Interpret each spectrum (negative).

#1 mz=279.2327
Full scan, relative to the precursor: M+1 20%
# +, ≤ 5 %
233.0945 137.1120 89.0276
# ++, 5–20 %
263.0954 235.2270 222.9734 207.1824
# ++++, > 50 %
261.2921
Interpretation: Tentative composition C18H31O2-. Some main peaks are unassigned, so the spectrum may be mixed. RT 79.8 min. CE 35.

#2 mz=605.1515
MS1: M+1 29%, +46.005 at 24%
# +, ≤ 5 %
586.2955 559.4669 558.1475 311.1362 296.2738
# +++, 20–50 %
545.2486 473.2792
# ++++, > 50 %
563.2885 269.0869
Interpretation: Tentative composition C28H29O15-. Some main peaks are unassigned, so the spectrum may be mixed. RT 83.5 min. CE 35.

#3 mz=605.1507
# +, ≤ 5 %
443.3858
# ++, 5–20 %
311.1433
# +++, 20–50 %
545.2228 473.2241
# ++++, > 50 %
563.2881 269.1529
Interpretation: Tentative composition C28H29O15-. This scan alone may not settle the call. Some main peaks are unassigned, so the spectrum may be mixed. RT 88.0 min. CE 35.

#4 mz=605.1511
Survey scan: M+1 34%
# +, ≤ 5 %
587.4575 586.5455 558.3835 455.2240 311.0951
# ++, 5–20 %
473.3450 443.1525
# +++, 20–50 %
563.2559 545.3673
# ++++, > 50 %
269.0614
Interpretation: Tentative composition C28H29O15-. RT 85.1 min. CE 35.

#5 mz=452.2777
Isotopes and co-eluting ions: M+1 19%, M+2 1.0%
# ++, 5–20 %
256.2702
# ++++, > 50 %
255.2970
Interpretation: Tentative composition C21H43NO7P-. This scan alone may not settle the call. RT 84.5 min. CE 35.

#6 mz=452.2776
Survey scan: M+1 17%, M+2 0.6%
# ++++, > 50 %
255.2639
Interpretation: Tentative composition C21H43NO7P-. This scan alone may not settle the call. RT 84.4 min. CE 35.

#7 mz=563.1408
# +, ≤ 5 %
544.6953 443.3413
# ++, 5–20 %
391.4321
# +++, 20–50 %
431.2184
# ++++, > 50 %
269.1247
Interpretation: Tentative composition C26H27O14-. The spectrum may be mixed. RT 88.1 min. CE 35.

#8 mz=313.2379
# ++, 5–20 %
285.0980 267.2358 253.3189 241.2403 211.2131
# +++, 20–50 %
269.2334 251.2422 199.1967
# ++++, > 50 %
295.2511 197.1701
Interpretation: Tentative composition C18H33O4-. Some main peaks are unassigned, so the spectrum may be mixed. RT 88.1 min. CE 35.

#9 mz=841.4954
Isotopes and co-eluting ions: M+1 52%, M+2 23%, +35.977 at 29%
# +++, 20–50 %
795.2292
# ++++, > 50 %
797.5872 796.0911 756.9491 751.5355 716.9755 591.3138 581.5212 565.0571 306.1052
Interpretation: Tentative composition C44H73O15-. This ion alone may not settle the call. Some main peaks are unassigned, so the spectrum may be mixed. RT 85.8 min. CE 35.

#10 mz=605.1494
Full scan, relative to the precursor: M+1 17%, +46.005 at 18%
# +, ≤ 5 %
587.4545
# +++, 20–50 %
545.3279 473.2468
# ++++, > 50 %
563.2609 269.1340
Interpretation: Tentative composition C28H29O15-. This scan alone may not settle the call. Some main peaks are unassigned, so the spectrum may be mixed. RT 81.2 min. CE 35.

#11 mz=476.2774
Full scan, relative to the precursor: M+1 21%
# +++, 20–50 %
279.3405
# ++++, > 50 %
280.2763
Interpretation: A weak lead: LPE 18:2, C23H44NO7P, [M-H]-. This scan alone may not settle the call. RT 79.7 min. CE 35.

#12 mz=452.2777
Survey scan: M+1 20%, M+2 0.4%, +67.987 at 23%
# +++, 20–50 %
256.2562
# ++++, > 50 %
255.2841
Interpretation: Tentative composition C21H43NO7P-. This scan alone may not settle the call. RT 84.0 min. CE 35.

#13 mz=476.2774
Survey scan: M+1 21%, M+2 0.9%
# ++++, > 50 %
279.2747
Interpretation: Tentative composition C23H43NO7P-. This scan alone may not settle the call. RT 80.1 min. CE 35.

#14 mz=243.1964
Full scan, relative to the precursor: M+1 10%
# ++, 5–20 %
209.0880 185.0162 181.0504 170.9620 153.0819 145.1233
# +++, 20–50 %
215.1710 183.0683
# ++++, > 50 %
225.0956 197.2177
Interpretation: Tentative composition C14H27O3-. Some main peaks are unassigned, so the spectrum may be mixed. RT 87.9 min. CE 35.

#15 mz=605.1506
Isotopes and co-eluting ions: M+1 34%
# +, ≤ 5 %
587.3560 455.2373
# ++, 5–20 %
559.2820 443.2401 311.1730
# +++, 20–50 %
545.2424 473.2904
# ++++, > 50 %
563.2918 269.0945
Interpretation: Tentative composition C28H29O15-. This scan alone may not settle the call. Some main peaks are unassigned, so the spectrum may be mixed. RT 86.8 min. CE 35.

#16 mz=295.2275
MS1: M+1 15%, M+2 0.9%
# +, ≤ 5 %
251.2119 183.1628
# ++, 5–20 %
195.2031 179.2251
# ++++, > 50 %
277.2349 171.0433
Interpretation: Tentative composition C18H31O3-. Some main peaks are unassigned, so the spectrum may be mixed. RT 87.6 min. CE 35.

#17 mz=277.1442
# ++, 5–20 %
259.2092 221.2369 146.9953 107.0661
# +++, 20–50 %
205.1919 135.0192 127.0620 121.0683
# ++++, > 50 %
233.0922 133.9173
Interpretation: Tentative composition C16H21O4-. This scan alone may not settle the call. Some main peaks are unassigned, so the spectrum may be mixed. RT 85.1 min. CE 35.

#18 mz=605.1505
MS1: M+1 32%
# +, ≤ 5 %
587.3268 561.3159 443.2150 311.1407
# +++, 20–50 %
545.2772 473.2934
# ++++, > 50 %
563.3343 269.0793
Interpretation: Tentative composition C28H29O15-. This scan alone may not settle the call. Some main peaks are unassigned, so the spectrum may be mixed. RT 80.6 min. CE 35.

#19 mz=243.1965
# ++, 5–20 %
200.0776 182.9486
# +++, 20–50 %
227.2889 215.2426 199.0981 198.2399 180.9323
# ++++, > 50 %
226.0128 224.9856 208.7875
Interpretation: Tentative composition C14H27O3-. Some main peaks are unassigned, so the spectrum may be mixed. The spectrum may be mixed. RT 86.7 min. CE 35.

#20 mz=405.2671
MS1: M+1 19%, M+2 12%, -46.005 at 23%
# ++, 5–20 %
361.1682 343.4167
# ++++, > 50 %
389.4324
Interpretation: Tentative composition C21H41O5S-. This scan alone may not settle the call. Some main peaks are unassigned, so the spectrum may be mixed. RT 79.7 min. CE 35.

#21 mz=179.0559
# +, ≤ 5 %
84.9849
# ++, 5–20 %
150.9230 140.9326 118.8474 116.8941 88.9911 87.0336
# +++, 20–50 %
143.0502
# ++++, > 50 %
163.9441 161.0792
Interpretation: Tentative composition C6H11O6-. Some main peaks are unassigned, so the spectrum may be mixed. The spectrum may be mixed. RT 87.7 min. CE 35.

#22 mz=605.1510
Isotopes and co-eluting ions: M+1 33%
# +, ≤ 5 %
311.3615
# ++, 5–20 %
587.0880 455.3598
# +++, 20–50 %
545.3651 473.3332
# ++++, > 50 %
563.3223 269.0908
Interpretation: Tentative composition C28H29O15-. This scan alone may not settle the call. Some main peaks are unassigned, so the spectrum may be mixed. RT 87.4 min. CE 35.

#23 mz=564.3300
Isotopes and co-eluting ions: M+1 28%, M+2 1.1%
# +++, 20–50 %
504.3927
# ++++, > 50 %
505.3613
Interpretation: Tentative composition C27H51NO9P-. This scan alone may not settle the call. RT 82.5 min. CE 35.

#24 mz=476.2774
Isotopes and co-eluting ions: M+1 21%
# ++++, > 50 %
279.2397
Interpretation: Tentative composition C23H43NO7P-. This scan alone may not settle the call. RT 80.0 min. CE 35.

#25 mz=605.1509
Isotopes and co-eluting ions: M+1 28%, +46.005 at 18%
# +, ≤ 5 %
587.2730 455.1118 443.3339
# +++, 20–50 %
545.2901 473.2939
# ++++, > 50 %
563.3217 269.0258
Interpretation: Tentative composition C28H29O15-. Some main peaks are unassigned, so the spectrum may be mixed. RT 90.5 min. CE 35.

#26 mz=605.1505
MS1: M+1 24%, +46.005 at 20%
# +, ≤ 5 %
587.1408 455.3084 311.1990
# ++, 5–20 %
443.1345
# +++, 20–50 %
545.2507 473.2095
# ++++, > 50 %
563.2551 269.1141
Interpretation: Tentative composition C28H29O15-. This scan alone may not settle the call. Some main peaks are unassigned, so the spectrum may be mixed. RT 91.1 min. CE 35.

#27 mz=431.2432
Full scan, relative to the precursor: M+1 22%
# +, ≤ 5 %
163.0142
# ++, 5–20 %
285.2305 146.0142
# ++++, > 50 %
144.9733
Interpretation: Tentative composition C25H35O6-. This scan alone may not settle the call. Some main peaks are unassigned, so the spectrum may be mixed. RT 83.3 min. CE 35.

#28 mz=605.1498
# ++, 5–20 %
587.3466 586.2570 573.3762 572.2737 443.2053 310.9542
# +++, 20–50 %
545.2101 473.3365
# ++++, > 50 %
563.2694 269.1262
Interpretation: Tentative composition C28H29O15-. This scan alone may not settle the call. Some main peaks are unassigned, so the spectrum may be mixed. RT 80.1 min. CE 35.

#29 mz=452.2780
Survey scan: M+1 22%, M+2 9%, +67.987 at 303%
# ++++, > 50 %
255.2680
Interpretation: Tentative composition C21H43NO7P-. This scan alone may not settle the call. RT 83.8 min. CE 35.

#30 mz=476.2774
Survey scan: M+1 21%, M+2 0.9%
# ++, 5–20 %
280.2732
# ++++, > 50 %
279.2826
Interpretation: Tentative composition C23H43NO7P-. This scan alone may not settle the call. RT 80.1 min. CE 35.

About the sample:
Listed for the study as a whole: Petroselinum crispum, blank sample
Acquired on: LTQ-FT (Thermo Fisher Scientific)
Run details: organism: Petroselinum crispum; tissue: shoot; treatment: cultivation shelf grown
Study: LC-MS analysis of parsley
Repository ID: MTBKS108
